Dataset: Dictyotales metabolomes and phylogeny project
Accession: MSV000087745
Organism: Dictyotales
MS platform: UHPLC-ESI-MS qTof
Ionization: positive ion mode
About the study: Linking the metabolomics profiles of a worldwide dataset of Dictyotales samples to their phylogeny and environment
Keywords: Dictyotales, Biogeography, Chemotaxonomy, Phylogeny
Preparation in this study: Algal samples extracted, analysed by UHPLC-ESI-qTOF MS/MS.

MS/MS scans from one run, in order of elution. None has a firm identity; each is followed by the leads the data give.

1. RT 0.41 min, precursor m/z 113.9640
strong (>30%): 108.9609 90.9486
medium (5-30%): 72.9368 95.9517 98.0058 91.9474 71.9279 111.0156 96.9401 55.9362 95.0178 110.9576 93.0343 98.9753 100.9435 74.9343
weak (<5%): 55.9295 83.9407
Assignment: Likely inorganic or metal-containing ion.

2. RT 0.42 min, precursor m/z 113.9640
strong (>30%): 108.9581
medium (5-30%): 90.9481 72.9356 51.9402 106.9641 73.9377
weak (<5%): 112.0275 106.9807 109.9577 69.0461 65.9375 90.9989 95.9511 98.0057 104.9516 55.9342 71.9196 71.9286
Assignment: Likely inorganic or metal-containing ion.

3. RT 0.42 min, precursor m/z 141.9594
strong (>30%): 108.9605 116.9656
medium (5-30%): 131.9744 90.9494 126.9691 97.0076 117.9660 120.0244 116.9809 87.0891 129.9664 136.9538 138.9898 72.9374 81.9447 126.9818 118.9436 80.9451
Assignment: Likely inorganic or metal-containing ion.

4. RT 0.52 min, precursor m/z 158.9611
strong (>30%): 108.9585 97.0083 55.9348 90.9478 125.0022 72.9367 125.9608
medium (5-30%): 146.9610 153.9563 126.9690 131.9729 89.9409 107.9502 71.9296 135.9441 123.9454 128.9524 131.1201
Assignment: Likely inorganic or metal-containing ion.

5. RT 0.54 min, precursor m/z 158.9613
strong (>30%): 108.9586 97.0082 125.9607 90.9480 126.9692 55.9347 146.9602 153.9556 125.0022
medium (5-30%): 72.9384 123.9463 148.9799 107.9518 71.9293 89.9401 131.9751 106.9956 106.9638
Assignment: Likely inorganic or metal-containing ion.

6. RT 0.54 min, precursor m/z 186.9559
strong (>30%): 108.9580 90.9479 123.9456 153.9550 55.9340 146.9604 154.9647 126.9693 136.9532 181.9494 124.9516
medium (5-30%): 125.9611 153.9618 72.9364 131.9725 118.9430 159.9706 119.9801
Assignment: Likely inorganic or metal-containing ion. This scan alone may not settle the call.

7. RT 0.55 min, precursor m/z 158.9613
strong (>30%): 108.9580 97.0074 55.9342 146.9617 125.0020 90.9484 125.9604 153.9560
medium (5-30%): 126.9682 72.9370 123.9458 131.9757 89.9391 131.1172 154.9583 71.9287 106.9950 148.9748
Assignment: Likely inorganic or metal-containing ion.

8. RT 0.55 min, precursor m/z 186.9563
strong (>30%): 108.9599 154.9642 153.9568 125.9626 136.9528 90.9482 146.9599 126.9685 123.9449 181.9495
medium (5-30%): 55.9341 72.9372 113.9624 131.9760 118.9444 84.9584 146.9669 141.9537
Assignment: Likely inorganic or metal-containing ion.

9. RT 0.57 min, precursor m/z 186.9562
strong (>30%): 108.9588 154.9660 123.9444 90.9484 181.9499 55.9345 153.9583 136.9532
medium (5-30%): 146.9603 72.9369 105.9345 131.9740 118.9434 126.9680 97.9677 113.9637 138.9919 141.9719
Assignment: Likely inorganic or metal-containing ion.

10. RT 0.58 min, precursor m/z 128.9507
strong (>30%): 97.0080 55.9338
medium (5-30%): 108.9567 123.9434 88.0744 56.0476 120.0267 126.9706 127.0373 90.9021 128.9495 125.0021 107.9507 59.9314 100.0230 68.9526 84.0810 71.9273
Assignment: Best ion formula, uncertain: C2H3Cl2O2+. This scan alone may not settle the call. Much of the strong signal is not assigned to this ion.

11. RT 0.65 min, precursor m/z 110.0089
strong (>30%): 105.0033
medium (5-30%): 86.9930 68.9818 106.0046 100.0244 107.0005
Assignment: Probably not a sample metabolite as such: magnesium adduct ion, MgC3H4NO2+.

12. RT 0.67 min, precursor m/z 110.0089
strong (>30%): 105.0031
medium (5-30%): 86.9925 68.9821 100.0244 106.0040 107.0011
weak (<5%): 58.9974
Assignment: Probably not a sample metabolite as such: magnesium adduct ion, MgC3H4NO2+.

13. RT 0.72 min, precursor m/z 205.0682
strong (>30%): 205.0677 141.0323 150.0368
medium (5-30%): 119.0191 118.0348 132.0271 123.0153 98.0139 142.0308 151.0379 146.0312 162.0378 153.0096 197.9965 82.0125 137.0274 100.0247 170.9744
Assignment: Best ion formula, uncertain: C6H14NaO6+. This scan alone may not settle the call. Much of the strong signal is not assigned to this ion.

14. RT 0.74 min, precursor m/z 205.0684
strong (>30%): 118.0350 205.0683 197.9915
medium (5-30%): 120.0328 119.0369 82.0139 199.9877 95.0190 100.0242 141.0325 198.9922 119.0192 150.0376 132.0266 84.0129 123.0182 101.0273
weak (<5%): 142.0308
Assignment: Best ion formula, uncertain: C6H14NaO6+. This scan alone may not settle the call. Much of the strong signal is not assigned to this ion.

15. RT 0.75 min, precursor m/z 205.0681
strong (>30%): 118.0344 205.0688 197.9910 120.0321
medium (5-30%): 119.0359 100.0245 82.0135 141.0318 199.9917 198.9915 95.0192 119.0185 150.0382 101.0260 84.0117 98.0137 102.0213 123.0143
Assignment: Best ion formula, uncertain: C6H14NaO6+. This scan alone may not settle the call. Much of the strong signal is not assigned to this ion.

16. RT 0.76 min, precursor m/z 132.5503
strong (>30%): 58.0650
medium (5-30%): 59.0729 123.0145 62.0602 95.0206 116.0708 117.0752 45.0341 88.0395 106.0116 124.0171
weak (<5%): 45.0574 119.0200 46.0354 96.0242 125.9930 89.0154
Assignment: No confident match or formula.

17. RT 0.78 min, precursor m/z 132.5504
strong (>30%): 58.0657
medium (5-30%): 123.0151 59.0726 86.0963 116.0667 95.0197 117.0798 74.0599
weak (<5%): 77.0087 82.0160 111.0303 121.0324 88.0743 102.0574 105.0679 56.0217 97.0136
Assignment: No confident match or formula.

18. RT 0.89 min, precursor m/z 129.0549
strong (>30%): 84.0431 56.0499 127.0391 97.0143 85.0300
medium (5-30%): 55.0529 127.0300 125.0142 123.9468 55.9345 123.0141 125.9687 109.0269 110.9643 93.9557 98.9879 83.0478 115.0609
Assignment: The ion is C6H9O3+. This scan alone may not settle the call. Much of the strong signal is not assigned to this ion.

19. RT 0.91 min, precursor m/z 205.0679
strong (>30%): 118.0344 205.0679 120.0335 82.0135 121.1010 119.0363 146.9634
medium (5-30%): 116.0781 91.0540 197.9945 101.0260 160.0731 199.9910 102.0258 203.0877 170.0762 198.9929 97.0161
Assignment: Best ion formula, uncertain: C6H14NaO6+. This scan alone may not settle the call. Much of the strong signal is not assigned to this ion.

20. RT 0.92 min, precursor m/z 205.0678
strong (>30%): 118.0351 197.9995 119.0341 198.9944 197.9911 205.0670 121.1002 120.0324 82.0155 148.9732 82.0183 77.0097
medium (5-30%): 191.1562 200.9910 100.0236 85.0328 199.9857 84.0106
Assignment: Best ion formula, uncertain: C6H14NaO6+. This scan alone may not settle the call. Much of the strong signal is not assigned to this ion.

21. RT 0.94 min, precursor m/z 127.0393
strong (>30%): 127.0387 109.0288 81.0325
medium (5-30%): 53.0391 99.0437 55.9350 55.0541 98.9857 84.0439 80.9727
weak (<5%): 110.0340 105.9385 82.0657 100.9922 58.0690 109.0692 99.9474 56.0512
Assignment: The ion is C6H7O3+. This scan alone may not settle the call.
Peaks:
  53.0391 C4H5+ (C2H2O3 lost)
  55.0541 C4H7+ (C2O3 lost)
  81.0325 C5H5O+ (CH2O2 lost)
  99.0437 C5H7O2+ (CO lost)
  109.0288 C6H5O2+ (H2O lost)
  127.0387 C6H7O3+ (precursor)

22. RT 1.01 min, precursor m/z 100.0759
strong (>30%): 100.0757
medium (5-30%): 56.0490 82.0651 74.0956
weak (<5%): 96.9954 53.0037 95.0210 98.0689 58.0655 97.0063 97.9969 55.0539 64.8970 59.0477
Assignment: The ion is C5H10NO+.
Ranked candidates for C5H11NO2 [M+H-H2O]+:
  5-aminopentanoate, NCCCCC(=O)O 0.30
  not listed 0.70
Peaks:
  55.0539 C4H7+ (CH3NO lost)
  56.0490 C3H6N+ (C2H4O lost)
  58.0655 C3H8N+ (C2H2O lost)
  82.0651 C5H8N+ (H2O lost)

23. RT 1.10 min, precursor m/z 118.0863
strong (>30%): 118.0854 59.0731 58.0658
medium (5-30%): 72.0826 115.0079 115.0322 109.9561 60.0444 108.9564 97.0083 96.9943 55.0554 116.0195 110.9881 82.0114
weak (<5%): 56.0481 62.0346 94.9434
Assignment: The ion is C5H12NO2+.

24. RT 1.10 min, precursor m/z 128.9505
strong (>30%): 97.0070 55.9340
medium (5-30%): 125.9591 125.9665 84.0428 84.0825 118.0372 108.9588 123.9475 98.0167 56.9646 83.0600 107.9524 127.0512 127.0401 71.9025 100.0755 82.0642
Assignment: No confident match or formula.

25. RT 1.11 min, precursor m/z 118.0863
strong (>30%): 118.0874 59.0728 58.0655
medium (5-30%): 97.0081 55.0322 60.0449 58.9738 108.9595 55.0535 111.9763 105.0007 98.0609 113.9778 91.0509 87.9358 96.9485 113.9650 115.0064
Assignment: The ion is C5H12NO2+.
